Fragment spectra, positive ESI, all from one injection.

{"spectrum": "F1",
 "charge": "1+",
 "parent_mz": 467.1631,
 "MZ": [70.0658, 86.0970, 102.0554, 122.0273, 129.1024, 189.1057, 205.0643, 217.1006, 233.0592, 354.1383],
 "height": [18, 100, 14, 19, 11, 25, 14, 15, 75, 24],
 "label": ["C4H8N+", "C5H12N+", "C4H8NO2+", "C3H8NO2S+", "", "C8H17N2OS+", "", "", "", ""]}
-> Tentative composition C17H31N4O7S2+. Class: Polypeptides. Eluted at 5.0 min.

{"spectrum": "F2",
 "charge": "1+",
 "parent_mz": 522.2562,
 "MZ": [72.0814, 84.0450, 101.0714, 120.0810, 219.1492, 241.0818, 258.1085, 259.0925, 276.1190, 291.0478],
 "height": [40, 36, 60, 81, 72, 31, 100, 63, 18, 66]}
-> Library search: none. No confident formula. By mass alone: 120.0810 C8H10N+, 101.0714 C4H9N2O+. Eluted at 4.7 min.

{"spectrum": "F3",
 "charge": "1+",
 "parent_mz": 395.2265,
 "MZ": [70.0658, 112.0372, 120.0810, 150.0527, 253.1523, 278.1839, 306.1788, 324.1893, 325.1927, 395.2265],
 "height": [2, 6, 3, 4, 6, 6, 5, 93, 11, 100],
 "label": ["", "C3H7NNaO2+", "", "C6H9NNaO2+", "C11H22N2NaO3+", "C13H25N3NaO2+", "C14H25N3NaO3+", "C14H27N3NaO4+", "", "C17H32N4NaO5+ (precursor)"]}
-> Ion C17H32N4NaO5+, likely [M+Na]+ of C17H32N4O5; structure open. Another ion of the same compound would help confirm this. Eluted at 4.8 min.

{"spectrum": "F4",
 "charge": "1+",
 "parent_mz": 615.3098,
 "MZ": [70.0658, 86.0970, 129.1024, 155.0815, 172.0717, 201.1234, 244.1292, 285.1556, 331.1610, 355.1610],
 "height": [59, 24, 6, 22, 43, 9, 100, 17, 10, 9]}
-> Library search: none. No confident formula. By mass alone: 172.0717 C6H10N3O3+, 155.0815 C7H11N2O2+, 86.0970 C5H12N+. Eluted at 4.8 min.

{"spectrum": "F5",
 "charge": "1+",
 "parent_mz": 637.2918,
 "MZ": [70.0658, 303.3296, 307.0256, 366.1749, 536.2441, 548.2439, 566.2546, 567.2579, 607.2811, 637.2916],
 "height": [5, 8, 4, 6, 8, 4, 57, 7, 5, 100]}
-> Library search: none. Tentative formulas, best first: C26H45N4O14+, score 0.22. Eluted at 4.9 min.

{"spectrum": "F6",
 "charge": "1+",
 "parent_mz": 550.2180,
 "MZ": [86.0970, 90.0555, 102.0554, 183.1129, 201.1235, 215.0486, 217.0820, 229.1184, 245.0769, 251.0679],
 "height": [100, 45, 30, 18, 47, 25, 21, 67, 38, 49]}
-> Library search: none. No confident formula. By mass alone: 102.0554 C4H8NO2+, 90.0555 C3H8NO2+. Eluted at 4.7 min.

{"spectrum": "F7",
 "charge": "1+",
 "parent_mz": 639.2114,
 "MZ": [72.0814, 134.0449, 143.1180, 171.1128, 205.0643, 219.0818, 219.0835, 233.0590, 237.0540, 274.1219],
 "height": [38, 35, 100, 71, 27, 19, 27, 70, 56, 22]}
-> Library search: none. No confident formula. By mass alone: 171.1128 C8H15N2O2+, 143.1180 C7H15N2O+. Eluted at 4.7 min.

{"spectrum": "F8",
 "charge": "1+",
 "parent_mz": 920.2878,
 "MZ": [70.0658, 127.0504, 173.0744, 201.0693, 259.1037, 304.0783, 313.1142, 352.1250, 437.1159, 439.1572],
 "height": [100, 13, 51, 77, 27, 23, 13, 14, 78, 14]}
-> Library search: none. No confident formula. By mass alone: 127.0504 C5H7N2O2+. Eluted at 5.0 min.

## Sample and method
Organism: Vipera
MS platform: Q Exactive HF
Preparation in this study: Venom samples analysed native or reduced with TCEP; top-down LC-MS/MS on Q Exactive HF.
Treatment: reduced with TCEP
Material: venom
Data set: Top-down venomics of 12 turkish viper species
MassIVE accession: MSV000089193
